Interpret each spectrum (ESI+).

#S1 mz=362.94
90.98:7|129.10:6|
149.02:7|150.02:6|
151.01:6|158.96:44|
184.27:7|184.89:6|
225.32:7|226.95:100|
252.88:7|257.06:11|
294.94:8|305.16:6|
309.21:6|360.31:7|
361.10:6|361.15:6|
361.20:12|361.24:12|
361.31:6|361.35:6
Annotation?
Reads as inorganic or metal-containing ion. This scan alone may not settle the call. Estimated probability 0.68. Eluted at 10.3 min.

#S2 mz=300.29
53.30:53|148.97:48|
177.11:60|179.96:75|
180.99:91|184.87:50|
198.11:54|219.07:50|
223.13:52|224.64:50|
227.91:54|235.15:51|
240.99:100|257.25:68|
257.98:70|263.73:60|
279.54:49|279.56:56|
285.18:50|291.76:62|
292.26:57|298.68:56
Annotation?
Ion formula probably C18H38NO2+. This scan alone may not settle the call. Eluted at 2.8 min.

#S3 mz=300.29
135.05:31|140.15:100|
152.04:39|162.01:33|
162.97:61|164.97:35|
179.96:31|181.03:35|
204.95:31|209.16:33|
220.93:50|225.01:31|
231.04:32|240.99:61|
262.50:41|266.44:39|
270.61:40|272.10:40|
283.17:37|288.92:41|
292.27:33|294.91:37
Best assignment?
Ion formula probably C18H38NO2+. This scan alone may not settle the call. Eluted at 2.8 min.

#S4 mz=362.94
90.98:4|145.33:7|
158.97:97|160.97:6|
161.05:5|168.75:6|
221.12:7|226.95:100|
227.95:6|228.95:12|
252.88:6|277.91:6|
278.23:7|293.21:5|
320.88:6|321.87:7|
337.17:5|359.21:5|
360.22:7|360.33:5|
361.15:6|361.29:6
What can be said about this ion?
Reads as inorganic or metal-containing ion. This scan alone may not settle the call. Estimated probability 0.62. Eluted at 10.9 min.

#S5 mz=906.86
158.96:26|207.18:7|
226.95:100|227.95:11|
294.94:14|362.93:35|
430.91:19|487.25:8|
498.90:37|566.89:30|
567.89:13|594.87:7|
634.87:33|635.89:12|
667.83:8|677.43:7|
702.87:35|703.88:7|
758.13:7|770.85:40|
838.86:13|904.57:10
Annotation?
Ion formula probably C57H112NO6+. This scan alone may not settle the call. Eluted at 12.1 min.

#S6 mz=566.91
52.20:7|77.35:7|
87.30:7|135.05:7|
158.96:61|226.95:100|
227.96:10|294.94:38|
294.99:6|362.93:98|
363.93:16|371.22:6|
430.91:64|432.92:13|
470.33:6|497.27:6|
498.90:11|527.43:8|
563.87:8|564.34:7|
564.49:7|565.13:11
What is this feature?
Reads as inorganic or metal-containing ion. This scan alone may not settle the call. Estimated probability 0.57. Eluted at 11.5 min.

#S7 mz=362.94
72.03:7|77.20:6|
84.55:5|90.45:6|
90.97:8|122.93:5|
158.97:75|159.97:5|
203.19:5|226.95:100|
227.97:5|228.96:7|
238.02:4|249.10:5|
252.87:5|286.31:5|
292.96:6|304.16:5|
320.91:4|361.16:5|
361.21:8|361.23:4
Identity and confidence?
Reads as inorganic or metal-containing ion. This scan alone may not settle the call. Estimated probability 0.55. Eluted at 10.9 min.

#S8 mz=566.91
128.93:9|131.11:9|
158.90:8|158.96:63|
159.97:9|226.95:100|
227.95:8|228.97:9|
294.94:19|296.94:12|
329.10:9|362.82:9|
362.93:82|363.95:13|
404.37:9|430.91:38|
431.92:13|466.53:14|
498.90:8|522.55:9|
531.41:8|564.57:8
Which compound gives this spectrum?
Reads as inorganic or metal-containing ion. This scan alone may not settle the call. Estimated probability 0.51. Eluted at 12.0 min.

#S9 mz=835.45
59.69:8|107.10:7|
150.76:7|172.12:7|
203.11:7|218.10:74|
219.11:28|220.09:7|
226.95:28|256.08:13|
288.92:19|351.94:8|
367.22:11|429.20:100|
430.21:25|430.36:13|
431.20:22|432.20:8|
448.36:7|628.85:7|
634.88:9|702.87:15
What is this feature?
Ion formula probably C42H68NaO15+. Another ion of the same compound would help confirm this. Eluted at 9.5 min.

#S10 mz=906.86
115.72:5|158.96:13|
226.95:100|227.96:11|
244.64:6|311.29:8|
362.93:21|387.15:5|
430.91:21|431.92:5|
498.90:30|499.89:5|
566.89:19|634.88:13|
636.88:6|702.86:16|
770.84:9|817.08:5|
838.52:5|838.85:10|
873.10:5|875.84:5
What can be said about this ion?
Ion formula probably C57H112NO6+. This scan alone may not settle the call. Eluted at 12.1 min.

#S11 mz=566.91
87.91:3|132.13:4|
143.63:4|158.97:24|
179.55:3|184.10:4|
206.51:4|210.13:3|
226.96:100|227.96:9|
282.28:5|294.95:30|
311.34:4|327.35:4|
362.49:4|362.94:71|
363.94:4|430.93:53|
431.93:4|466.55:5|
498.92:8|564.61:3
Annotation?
Reads as inorganic or metal-containing ion. This scan alone may not settle the call. Estimated probability 0.70. Eluted at 12.5 min.

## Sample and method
Source: Cyanobacteria
Mass spectrometer: maXis
Preparation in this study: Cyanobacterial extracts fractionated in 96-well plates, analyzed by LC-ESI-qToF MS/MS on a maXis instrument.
Method: LC-ESI-qToF MS/MS, maXis
Project: Cyanobacteria
